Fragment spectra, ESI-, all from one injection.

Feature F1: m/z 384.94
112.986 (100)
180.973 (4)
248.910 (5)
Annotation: Likely inorganic or metal-containing ion. Elutes at 10.6 min. Energy setting: 30.

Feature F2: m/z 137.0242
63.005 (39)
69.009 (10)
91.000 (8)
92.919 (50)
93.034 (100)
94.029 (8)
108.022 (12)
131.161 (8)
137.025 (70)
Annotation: Fragments with one fitting formula: 93.034 C6H5O-, 69.009 C2HN2O-. No formula scored well. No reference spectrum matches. The spectrum may be mixed. Elutes at 10.6 min. Energy setting: 30.

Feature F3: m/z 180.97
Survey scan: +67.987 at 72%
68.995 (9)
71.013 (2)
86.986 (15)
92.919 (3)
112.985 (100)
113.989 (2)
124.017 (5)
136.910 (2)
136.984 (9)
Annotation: Likely inorganic or metal-containing ion. Elutes at 10.7 min. Energy setting: 30.

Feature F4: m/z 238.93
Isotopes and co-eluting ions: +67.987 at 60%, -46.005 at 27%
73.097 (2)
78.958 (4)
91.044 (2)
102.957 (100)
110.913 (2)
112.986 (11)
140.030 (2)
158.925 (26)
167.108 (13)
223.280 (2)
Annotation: Likely inorganic or metal-containing ion. Elutes at 10.7 min. Energy setting: 30.

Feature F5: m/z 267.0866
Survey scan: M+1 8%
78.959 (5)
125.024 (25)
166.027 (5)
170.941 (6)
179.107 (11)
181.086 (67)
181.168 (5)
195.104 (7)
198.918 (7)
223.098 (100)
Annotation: Fragments with one fitting formula: 125.024 C6H5O3-. No formula scored well. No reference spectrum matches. Elutes at 10.7 min. Energy setting: 30.

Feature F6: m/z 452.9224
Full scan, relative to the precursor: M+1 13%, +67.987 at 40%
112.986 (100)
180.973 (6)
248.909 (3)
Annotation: Likely inorganic or metal-containing ion. Elutes at 10.8 min. Energy setting: 30.

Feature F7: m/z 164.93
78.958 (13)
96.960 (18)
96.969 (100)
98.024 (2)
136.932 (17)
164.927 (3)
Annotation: Likely inorganic or metal-containing ion. The spectrum may be mixed. Elutes at 10.8 min. Energy setting: 30.

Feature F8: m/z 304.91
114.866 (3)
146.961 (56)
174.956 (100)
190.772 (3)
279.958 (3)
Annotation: Likely inorganic or metal-containing ion. Elutes at 10.8 min. Energy setting: 30.

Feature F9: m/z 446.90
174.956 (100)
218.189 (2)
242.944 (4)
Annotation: Likely inorganic or metal-containing ion. Elutes at 10.9 min. Energy setting: 30.

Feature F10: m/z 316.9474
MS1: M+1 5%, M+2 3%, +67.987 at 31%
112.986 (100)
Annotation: Likely inorganic or metal-containing ion. Elutes at 10.9 min. Energy setting: 30.

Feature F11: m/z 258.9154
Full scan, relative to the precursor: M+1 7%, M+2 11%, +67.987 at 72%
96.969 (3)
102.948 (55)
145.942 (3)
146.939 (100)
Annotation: Likely inorganic or metal-containing ion. Elutes at 10.9 min. Energy setting: 30.

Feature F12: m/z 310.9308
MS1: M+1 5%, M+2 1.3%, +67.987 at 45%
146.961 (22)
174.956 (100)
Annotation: Likely inorganic or metal-containing ion. Elutes at 10.9 min. Energy setting: 30.

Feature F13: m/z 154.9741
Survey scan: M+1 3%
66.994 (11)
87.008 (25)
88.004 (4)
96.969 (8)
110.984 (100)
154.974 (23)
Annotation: Fragments with one fitting formula: 87.008 C3H3O3-. No formula scored well. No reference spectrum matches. Elutes at 10.9 min. Energy setting: 30.

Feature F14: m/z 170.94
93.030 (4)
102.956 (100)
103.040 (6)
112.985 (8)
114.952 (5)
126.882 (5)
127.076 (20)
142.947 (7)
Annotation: Likely inorganic or metal-containing ion. Elutes at 10.9 min. Energy setting: 30.

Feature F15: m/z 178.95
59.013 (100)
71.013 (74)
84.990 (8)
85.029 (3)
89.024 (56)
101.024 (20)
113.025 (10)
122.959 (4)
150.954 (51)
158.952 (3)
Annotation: No formula scored well. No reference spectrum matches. The spectrum may be mixed. Elutes at 10.9 min. Energy setting: 30.

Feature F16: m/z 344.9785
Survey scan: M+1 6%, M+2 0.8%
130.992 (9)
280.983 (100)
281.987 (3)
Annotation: Likely inorganic or metal-containing ion. Elutes at 11.0 min. Energy setting: 30.

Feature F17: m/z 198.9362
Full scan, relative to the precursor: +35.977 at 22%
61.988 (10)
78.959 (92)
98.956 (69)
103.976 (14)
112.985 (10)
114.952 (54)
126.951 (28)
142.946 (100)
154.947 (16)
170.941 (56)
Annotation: Likely inorganic or metal-containing ion. Elutes at 11.0 min. Energy setting: 30.

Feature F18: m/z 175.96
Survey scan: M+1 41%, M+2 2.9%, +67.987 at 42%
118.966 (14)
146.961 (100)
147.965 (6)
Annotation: Likely inorganic or metal-containing ion. Elutes at 11.0 min. Energy setting: 30.

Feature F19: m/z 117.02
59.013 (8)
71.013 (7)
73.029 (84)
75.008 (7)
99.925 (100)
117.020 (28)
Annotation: Fragments with one fitting formula: 73.029 C3H5O2-, 71.013 C3H3O2-. No formula scored well. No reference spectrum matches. The spectrum may be mixed. Elutes at 11.0 min. Energy setting: 30.

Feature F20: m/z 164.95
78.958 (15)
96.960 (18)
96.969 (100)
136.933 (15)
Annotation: Likely inorganic or metal-containing ion. The spectrum may be mixed. Elutes at 11.0 min. Energy setting: 30.

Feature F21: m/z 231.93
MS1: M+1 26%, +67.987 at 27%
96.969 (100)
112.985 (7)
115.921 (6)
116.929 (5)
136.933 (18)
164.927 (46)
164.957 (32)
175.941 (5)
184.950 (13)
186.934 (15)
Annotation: Likely inorganic or metal-containing ion. Elutes at 11.0 min. Energy setting: 30.

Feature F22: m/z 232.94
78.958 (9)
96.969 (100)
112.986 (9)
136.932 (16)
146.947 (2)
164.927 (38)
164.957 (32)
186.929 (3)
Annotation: Likely inorganic or metal-containing ion. Elutes at 11.1 min. Energy setting: 30.

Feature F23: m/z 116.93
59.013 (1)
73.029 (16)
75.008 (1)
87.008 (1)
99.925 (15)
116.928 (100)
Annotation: No formula scored well. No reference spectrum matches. Elutes at 11.1 min. Energy setting: 30.

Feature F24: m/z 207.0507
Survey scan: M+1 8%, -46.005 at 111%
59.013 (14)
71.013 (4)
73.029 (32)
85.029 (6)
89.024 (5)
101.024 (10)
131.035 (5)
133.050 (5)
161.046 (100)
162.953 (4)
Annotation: Fragments with one fitting formula: 161.046 C6H9O5-, 133.050 C5H9O4-, 131.035 C5H7O4-, 101.024 C4H5O3-, 73.029 C3H5O2-. No formula scored well. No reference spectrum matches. Elutes at 11.2 min. Energy setting: 30.

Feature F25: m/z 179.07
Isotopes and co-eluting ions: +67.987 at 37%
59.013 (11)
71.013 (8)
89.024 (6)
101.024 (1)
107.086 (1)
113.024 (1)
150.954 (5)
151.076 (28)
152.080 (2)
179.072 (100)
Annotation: Fragments with one fitting formula: 101.024 C4H5O3-, 89.024 C3H5O3-, 71.013 C3H3O2-. No formula scored well. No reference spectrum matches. Elutes at 11.2 min. Energy setting: 30.

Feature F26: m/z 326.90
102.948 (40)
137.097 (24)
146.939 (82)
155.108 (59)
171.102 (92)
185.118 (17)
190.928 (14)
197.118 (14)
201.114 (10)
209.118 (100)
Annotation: No formula scored well. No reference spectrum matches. Elutes at 11.3 min. Energy setting: 30.

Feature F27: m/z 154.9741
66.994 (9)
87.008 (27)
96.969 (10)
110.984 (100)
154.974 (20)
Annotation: Fragments with one fitting formula: 87.008 C3H3O3-. No formula scored well. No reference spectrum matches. Elutes at 11.3 min. Energy setting: 30.

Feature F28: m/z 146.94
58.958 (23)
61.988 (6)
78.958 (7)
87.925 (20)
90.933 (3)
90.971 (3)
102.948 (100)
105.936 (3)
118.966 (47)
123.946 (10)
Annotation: Likely inorganic or metal-containing ion. Elutes at 11.3 min. Energy setting: 30.

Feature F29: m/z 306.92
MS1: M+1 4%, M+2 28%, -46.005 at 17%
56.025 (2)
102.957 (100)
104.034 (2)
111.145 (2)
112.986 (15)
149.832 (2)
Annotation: Likely salt cluster ion: C4H4O8ClNa4-. This scan alone may not settle the call. Elutes at 11.3 min. Energy setting: 30.

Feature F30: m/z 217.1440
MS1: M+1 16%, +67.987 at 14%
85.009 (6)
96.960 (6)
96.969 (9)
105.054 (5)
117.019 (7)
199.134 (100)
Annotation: Fragments with one fitting formula: 117.019 C4H5O4-. No formula scored well. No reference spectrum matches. Elutes at 11.3 min. Energy setting: 30.

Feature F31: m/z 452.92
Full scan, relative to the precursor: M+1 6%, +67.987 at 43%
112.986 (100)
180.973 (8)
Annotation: Likely inorganic or metal-containing ion. Elutes at 11.3 min. Energy setting: 30.

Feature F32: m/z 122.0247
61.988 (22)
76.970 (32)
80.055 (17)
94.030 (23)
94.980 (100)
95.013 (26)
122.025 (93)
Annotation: Fragments with one fitting formula: 95.013 C5H3O2-, 94.030 C5H4NO-. No formula scored well. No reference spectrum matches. Elutes at 11.3 min. Energy setting: 30.

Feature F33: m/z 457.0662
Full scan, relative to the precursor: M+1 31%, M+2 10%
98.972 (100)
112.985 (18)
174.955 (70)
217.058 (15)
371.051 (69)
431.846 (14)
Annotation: Likely inorganic or metal-containing ion. Elutes at 11.3 min. Energy setting: 30.

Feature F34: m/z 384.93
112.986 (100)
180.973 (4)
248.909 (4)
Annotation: Likely inorganic or metal-containing ion. Elutes at 11.3 min. Energy setting: 30.

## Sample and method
Sample origin: Zea mays
Mass spectrometer: Thermo Q Exactive Orbitrap
Study design: Maize plants were grown under different temperature regimes (normal, hot day, hot day and hot night). Developing kernels were sampled at several days after pollination.
Treatment: control temperature (normal day / normal night)
Material: Maize kernel
Time: 16 days after pollination
Method: negative mode
Sample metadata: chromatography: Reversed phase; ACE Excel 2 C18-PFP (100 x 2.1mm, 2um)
Data set: 2014 Biotron Experiment Metabolites
